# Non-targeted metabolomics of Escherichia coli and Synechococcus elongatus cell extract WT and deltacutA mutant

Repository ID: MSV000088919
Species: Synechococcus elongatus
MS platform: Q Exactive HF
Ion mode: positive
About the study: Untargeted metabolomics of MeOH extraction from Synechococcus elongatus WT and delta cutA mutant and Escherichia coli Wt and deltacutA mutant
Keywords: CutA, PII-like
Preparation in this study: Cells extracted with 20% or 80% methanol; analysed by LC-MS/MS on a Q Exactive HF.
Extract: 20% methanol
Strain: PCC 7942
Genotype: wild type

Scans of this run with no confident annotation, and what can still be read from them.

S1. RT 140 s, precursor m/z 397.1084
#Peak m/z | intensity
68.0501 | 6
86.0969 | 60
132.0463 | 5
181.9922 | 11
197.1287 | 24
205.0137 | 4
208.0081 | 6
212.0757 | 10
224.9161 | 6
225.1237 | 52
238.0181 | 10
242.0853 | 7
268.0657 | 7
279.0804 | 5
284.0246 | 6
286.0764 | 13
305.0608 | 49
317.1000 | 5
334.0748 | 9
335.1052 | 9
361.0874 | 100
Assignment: Neutral losses: 2 H2O to 361.0874. Low-mass fragments fit 86.0969 C5H12N+.

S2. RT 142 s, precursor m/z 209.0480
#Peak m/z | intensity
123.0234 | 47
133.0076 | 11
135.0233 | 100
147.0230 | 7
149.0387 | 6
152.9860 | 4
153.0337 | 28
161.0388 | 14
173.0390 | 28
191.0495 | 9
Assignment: Reads as calcium adduct ion (CaC9H13O3+).

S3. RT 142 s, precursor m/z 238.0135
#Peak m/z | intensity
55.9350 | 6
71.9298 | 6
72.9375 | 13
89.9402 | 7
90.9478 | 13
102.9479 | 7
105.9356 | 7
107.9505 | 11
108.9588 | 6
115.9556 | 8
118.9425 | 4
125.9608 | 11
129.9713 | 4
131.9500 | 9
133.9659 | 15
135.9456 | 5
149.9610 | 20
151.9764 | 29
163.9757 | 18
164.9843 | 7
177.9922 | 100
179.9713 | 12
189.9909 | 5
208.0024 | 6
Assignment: Reads as inorganic or metal-containing ion.

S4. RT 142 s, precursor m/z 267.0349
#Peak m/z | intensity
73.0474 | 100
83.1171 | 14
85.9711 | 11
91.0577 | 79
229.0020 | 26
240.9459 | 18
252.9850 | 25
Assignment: Reads as siloxane background ion. A better scan would help confirm this.

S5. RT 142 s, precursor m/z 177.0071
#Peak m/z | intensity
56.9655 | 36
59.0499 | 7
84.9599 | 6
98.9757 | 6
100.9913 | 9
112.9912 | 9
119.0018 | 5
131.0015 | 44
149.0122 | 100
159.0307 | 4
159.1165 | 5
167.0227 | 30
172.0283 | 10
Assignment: Reads as calcium adduct ion (CaC4H9O5+).

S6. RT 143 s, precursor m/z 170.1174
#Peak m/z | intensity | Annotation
66.0067 | 6 | 
68.0501 | 69 | C4H6N+ (C5H10O2 lost)
69.0704 | 17 | C5H9+ (C4H7NO2 lost)
70.9582 | 14 | 
72.9377 | 8 | 
82.0654 | 32 | C5H8N+ (C4H8O2 lost)
84.0449 | 25 | C4H6NO+ (C5H10O lost)
84.0812 | 10 | C5H10N+ (C4H6O2 lost)
85.0289 | 15 | C4H5O2+ (C5H11N lost)
86.0968 | 42 | C5H12N+ (C4H4O2 lost)
87.0444 | 28 | C4H7O2+ (C5H9N lost)
88.9690 | 16 | 
92.0497 | 37 | C6H6N+ (C3H10O2 lost)
93.0577 | 37 | C6H7N+•
96.0449 | 100 | C5H6NO+ (C4H10O lost)
110.0603 | 16 | C6H8NO+ (C3H8O lost)
111.9842 | 8 | 
114.0551 | 42 | C5H8NO2+ (C4H8 lost)
124.1124 | 49 | C8H14N+ (CH2O2 lost)
146.9736 | 60 | 
152.1070 | 33 | C9H14NO+ (H2O lost)
164.9839 | 51 | 
170.1172 | 36 | C9H16NO2+ (precursor)
Assignment: Likely formula C9H15NO2 ([M+H]+, ion C9H16NO2+).

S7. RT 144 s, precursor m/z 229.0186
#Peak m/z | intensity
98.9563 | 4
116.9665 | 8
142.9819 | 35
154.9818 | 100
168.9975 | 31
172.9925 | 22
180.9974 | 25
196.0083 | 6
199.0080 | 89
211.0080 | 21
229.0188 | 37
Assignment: Neutral losses: H2O to 211.0080, CH2O to 199.0080, C2H4O2 to 168.9975.

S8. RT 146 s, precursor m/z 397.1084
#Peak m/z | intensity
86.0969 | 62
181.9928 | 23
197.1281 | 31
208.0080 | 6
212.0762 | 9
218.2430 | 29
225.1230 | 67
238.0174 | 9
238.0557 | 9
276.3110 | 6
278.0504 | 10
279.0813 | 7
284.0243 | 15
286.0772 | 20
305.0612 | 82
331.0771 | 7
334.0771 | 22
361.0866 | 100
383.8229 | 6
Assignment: Neutral losses: 2 H2O to 361.0866. Low-mass fragments fit 86.0969 C5H12N+.

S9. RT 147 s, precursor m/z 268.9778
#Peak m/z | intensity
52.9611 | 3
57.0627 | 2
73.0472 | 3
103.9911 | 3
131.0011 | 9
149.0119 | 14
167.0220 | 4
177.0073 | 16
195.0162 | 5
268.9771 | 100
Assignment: Reads as siloxane background ion. A better scan would help confirm this.

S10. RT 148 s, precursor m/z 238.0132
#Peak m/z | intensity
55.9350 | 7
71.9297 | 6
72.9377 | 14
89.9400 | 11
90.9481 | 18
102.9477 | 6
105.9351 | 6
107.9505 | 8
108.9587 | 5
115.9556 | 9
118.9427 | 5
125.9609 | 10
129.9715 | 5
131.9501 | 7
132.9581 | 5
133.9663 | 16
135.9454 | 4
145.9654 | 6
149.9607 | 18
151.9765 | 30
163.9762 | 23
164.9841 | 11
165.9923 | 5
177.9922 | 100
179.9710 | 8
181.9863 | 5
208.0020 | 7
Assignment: Reads as inorganic or metal-containing ion.

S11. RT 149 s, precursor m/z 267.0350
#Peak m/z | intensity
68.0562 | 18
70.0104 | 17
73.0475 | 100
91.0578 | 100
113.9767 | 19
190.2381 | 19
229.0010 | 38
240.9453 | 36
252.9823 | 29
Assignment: Reads as metal adduct ion. A better scan would help confirm this.

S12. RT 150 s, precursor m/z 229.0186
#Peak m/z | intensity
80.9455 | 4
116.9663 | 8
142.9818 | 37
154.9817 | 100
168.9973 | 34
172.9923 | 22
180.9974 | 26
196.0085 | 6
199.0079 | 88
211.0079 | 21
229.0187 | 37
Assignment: Neutral losses: H2O to 211.0079, CH2O to 199.0079, C2H4O2 to 168.9973.

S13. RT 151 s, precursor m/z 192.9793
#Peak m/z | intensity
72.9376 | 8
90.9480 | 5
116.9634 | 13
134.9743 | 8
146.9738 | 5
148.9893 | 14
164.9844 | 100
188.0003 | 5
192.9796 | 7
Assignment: Reads as inorganic or metal-containing ion.

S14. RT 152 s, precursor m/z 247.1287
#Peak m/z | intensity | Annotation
72.0813 | 100 | C4H10N+ valine immonium
84.0449 | 55 | C4H6NO+ (C6H13NO4 lost)
118.0864 | 49 | C5H12NO2+ from *NC(C(=O)O)C(C)C
130.0499 | 14 | C5H8NO3+ from *C(=O)CCC(N)C(=O)O
184.0970 | 25 | C9H14NO3+ (CH5NO2 lost)
224.2533 | 5 | 
230.1025 | 13 | C10H16NO5+ (NH3 lost)
247.1288 | 6 | C10H19N2O5+ (precursor)
Assignment: [M+H]+ of C10H18N2O5, probably gamma-glutamylvaline, CC(C)C(NC(=O)CCC(N)C(=O)O)C(=O)O.
Chance of each structure for C10H18N2O5 [M+H]+: gamma-glutamylvaline, CC(C)C(NC(=O)CCC(N)C(=O)O)C(=O)O (71%) | 2-amino-5-[[(1S)-1-carboxybutyl]amino]-5-oxopentanoic acid, CCCC(NC(=O)CCC(N)C(=O)O)C(=O)O (4%) | other (25%)

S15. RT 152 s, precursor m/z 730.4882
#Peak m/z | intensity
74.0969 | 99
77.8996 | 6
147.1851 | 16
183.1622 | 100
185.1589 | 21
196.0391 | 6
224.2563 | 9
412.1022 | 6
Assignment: Low-mass fragments fit 74.0969 C4H12N+. Formula candidates: C42H68NO9+ (58% of fragment height).

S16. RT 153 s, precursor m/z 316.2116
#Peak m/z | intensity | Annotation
62.0606 | 7 | C2H8NO+
81.0704 | 9 | C6H9+
84.0811 | 4 | C5H10N+
102.0917 | 100 | C5H12NO+
123.1169 | 23 | C9H15+ (C7H15NO5 lost)
316.2130 | 14 | C16H30NO5+ (precursor)
Assignment: Likely formula C16H29NO5 ([M+H]+, ion C16H30NO5+). Class: Fatty Acyls.
Chance of each structure for C16H29NO5 [M+H]+: COC(=O)CCC(=O)OCCN1C(C)(C)CC(O)CC1(C)C (11%) | CC1(C)CC(OC(=O)CCCC(=O)O)CC(C)(C)N1CCO (in silico) (3%) | COC(=O)CCC(=O)OC1CC(C)(C)N(CCO)C(C)(C)C1 (in silico) (3%) | other (83%)
